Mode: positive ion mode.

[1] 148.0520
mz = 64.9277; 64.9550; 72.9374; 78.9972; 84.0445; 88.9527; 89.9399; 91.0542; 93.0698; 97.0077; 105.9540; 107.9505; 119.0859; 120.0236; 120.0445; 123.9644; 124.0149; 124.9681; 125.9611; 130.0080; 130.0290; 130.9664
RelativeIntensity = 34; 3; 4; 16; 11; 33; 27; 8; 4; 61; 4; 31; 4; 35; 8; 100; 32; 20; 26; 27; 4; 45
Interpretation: Small ions: 91.0542 C7H7+, 84.0445 C4H6NO+. Retention 164 s.

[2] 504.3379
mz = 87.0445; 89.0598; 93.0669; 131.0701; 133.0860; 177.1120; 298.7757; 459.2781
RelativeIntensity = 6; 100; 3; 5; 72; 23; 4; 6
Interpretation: Assigned ions: 177.1120 C8H17O4+, 133.0860 C6H13O3+, 89.0598 C4H9O2+. [M+NH4]+ of C22H46O11; best candidate, uncertain: CCOCCOCCOCCOCCOCCOCCOCCOCCOCCOCCO. Likely class: Organooxygen compounds. Estimated probability 0.64. Retention 166 s.
Candidates for C22H46O11 [M+NH4]+, with the chance of each: CCOCCOCCOCCOCCOCCOCCOCCOCCOCCOCCO, p=0.64; OCCOCCOCCOCCOCCCCOCCOCCOCCOCCOCCO, p=0.03; other, p=0.33

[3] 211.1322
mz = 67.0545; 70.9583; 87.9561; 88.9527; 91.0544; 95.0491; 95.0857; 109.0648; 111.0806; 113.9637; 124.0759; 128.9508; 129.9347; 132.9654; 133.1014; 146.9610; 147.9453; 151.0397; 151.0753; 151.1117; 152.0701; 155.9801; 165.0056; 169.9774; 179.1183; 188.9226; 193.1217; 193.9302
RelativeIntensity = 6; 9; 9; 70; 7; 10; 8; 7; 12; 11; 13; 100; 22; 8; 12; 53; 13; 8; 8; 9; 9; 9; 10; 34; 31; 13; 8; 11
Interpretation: Ion formula probably C12H19O3+. A better scan would help confirm this. Much of the strong signal is not assigned to this ion. Retention 163 s.

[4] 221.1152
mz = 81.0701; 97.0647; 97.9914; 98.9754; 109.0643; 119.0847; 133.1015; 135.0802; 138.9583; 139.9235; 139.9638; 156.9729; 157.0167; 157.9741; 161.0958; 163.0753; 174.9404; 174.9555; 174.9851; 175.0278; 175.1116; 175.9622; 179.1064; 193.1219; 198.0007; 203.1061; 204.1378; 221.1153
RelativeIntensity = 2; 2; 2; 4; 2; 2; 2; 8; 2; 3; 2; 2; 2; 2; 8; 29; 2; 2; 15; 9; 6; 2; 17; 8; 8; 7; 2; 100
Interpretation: Small ions: 135.0802 C9H11O+, 97.0647 C6H9O+, 81.0701 C6H9+. Retention 167 s.

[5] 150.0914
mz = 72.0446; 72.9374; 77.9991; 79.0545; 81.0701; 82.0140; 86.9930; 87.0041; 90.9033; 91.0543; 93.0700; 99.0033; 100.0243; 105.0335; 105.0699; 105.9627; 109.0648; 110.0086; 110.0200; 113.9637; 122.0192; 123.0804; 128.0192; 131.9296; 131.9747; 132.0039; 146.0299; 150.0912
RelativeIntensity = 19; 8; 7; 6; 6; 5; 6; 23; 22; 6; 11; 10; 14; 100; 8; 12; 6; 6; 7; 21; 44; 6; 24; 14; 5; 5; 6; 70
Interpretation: [M+H]+ of C9H11NO; best candidate, uncertain: [hydroxy(phenyl)methylidene]-dimethylazanium, C[N+](C)=C(O)c1ccccc1. Retention 167 s.

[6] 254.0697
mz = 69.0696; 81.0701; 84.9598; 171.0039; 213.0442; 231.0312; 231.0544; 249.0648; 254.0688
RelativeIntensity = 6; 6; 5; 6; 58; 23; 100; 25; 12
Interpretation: Likely metal adduct ion. Estimated probability 0.73. Retention 164 s.

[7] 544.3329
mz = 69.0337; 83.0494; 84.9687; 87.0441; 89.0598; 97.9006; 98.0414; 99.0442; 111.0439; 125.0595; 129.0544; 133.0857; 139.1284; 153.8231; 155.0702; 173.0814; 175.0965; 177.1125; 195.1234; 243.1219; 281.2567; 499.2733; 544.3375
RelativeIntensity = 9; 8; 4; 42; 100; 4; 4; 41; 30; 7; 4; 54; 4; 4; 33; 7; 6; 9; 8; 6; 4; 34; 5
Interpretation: Assigned ions: 499.2733 C22H43O12+, 155.0702 C8H11O3+, 133.0857 C6H13O3+, 99.0442 C5H7O2+, 89.0598 C4H9O2+, 87.0441 C4H7O2+. Ion formula probably C24H50NO12+. Estimated probability 0.75. Retention 163 s.

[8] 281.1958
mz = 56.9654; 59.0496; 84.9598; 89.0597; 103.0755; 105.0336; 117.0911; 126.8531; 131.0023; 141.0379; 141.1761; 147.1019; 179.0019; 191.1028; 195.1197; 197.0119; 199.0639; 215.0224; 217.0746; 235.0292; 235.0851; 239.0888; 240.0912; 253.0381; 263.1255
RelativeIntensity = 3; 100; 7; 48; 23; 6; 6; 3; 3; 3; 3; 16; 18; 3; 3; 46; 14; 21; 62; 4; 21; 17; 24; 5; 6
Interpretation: Peaks explained: 89.0597 C4H9O2+, 59.0496 C3H7O+. Ion C13H29O6+, likely [M+H]+ of C13H28O6; structure open. Much of the strong signal is not assigned to this ion. Retention 166 s.

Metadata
Sample origin: Mus musculus
Acquired on: Q Exactive
Run details: treatment: control (no sleep deprivation); health: healthy; extract: methanol-water (4:1); method: C18 reverse phase, positive mode, Q Exactive; strain: C57BL/6N; material: serum
Study: ONR Primary - plasma
Tags: sleep, GNPS, plasma, metabolomics
